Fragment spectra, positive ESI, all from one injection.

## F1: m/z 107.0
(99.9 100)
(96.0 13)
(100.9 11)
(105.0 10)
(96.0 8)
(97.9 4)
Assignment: Likely inorganic or metal-containing ion. (p = 0.80). Elutes at 248 s.

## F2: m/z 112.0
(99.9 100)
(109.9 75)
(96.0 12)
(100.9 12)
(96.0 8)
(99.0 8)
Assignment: Likely inorganic or metal-containing ion. (p = 0.80). Elutes at 252 s.

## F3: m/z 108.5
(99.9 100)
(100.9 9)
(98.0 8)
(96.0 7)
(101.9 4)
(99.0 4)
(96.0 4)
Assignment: Likely inorganic or metal-containing ion. (p = 0.80). Elutes at 262 s.

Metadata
Acquired on: compact
This injection: run type: blank; method: LC-MS/MS, Bruker compact
Dataset: 20200304 WT laeA P.solitum extracts
MassIVE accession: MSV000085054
